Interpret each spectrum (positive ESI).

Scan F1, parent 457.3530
(311.296 100.0) C20H39O2+
(457.351 75.7) C26H49O6+ precursor
(313.308 14.1)
(455.383 9.1)
(87.043 7.7) C4H7O2+
(312.297 7.7)
(454.327 6.8)
(171.042 5.5)
(455.327 5.5)
(278.297 5.2)
(149.133 5.0) C11H17+
(173.998 4.3)
(203.157 4.2)
(85.102 4.0)
(285.243 4.0)
(303.309 3.8)
(123.116 3.7)
(139.110 3.7)
(344.336 3.7)
(421.201 3.3)
(441.372 3.2)
(454.368 3.2)
ID: Ion formula probably C26H49O6+. Confidence 0.73. tR 8.0 min.

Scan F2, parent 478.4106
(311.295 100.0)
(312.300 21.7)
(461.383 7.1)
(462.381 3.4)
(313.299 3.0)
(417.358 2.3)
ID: Composition C26H56NO6+; not identified further. Some main peaks are unassigned, so the spectrum may be mixed. tR 8.1 min.

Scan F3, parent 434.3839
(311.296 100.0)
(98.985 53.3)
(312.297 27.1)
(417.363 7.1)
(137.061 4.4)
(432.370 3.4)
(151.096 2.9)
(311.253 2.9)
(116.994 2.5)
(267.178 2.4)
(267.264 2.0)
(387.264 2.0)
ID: Composition C24H52NO5+; not identified further. Some main peaks are unassigned, so the spectrum may be mixed. tR 8.1 min.

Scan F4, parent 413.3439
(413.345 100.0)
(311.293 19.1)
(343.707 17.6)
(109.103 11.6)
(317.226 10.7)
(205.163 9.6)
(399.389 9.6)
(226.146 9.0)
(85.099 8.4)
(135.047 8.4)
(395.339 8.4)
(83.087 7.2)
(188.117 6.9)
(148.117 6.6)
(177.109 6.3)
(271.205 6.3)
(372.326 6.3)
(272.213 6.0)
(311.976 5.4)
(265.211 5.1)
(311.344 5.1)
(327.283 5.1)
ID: Ion formula probably C28H45O2+. A better scan would help confirm this. tR 8.0 min.

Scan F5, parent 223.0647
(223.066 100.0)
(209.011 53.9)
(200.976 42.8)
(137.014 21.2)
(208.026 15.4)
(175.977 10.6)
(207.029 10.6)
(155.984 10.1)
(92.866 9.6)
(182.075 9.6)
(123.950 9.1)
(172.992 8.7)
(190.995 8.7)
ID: Ion formula probably C9H19S3+. A better scan would help confirm this. Some main peaks are unassigned, so the spectrum may be mixed. tR 8.1 min.

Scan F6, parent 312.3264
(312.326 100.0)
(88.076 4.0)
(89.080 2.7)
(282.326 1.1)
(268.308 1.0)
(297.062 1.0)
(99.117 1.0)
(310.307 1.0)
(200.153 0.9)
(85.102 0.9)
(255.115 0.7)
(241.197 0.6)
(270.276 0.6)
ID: Ion formula probably C20H42NO+. tR 8.0 min.

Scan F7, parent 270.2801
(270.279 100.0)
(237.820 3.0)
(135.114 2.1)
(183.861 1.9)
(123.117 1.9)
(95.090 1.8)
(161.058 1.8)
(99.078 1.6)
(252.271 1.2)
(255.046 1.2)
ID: Ion formula probably C17H36NO+. tR 8.2 min.

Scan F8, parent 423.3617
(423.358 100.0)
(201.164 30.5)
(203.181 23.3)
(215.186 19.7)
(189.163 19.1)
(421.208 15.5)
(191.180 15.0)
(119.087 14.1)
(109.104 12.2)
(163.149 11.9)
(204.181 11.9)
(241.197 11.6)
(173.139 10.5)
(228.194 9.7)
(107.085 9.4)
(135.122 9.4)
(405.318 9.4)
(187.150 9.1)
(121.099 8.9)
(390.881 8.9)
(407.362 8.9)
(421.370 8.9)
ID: By mass alone: 163.149 C12H19+, 107.085 C8H11+. tR 8.2 min.

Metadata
Sample origin: Homo sapiens
Mass spectrometer: maXis
Preparation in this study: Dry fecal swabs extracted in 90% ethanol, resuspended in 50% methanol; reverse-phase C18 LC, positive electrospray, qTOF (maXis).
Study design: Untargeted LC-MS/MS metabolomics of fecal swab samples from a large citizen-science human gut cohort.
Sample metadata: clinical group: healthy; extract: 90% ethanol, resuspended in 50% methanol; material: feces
Data set: AmericanGut3K dataset
Tags: Fecal
MassIVE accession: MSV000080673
